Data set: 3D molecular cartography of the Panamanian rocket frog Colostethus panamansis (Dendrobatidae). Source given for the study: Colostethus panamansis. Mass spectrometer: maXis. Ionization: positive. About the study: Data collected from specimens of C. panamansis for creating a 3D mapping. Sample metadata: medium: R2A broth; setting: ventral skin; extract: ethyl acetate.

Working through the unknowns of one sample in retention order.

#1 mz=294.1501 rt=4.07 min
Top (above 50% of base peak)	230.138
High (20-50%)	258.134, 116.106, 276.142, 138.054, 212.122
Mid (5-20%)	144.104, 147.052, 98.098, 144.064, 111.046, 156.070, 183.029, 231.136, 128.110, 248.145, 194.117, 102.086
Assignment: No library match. Formula candidates: C12H25NO5P+ (82% of fragment height). Low-mass fragments fit 144.104 C7H14NO2+, 111.046 C6H7O2+, 98.098 C6H12N+.

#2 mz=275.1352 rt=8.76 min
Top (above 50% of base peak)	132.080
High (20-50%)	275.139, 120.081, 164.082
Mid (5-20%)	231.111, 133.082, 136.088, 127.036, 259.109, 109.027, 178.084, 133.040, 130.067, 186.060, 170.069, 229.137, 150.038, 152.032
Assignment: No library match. Formula candidates: C10H19N4O5+ (75% of fragment height).

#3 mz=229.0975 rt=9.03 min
Top (above 50% of base peak)	181.096 [C9H13N2O2+ loss of CH4S]
High (20-50%)	125.071 [C6H9N2O+]
Mid (5-20%)	182.100, 153.102 [C8H13N2O+ loss of C2H4OS]
Low (below 5%)	214.054
Assignment: [M+H]+ of C10H16N2O2S; a weak lead is cyclo(methionylpropyl), CSCCC1NC(=O)C2CCCN2C1=O or something close to it.
Ranked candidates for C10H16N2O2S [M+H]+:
- 59% cyclo(methionylpropyl), CSCCC1NC(=O)C2CCCN2C1=O
- 41% none of these

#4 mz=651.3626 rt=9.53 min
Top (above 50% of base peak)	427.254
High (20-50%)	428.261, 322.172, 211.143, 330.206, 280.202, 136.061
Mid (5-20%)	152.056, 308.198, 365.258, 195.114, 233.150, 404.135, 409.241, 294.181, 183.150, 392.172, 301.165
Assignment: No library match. No formula scored well.

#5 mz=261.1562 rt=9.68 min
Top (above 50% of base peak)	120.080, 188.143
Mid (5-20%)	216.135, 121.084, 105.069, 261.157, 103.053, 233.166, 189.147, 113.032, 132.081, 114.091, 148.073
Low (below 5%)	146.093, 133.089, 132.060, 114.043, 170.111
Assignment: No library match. Formula candidates: C10H21N4O4+ (77% of fragment height). Losses from the precursor: CH3NO to 216.135.

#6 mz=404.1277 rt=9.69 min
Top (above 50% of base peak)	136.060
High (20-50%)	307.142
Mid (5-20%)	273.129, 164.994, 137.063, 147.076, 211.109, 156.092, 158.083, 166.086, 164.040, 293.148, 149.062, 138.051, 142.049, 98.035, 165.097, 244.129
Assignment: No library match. Formula candidates: C19H22N3O5S+ (96% of fragment height). Top candidate: [M+H]+ of C19H21N3O5S. If C19H22N3O5S+: fragment formulas: 307.142 C19H19N2O2+, 273.129 C17H21OS+, 166.086 C9H12NO2+, 158.083 C7H12NO3+, 147.076 C5H11N2O3+, 142.049 C6H8NO3+, 136.060 C4H10NO4+, 98.035 C3H4N3O+.

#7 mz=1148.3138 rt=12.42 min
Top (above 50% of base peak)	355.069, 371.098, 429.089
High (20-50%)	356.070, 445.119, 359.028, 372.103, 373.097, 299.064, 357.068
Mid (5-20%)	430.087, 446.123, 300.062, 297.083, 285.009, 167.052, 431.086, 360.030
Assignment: Likely siloxane background ion.

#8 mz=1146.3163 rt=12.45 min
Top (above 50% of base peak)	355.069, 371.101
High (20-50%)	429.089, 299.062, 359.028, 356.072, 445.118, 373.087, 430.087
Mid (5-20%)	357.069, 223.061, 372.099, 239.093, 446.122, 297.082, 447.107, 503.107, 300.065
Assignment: Likely siloxane background ion.

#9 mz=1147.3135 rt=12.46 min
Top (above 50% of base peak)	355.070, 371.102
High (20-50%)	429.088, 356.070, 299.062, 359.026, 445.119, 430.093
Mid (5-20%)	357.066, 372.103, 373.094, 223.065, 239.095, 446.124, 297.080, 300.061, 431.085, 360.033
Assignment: Likely siloxane background ion.
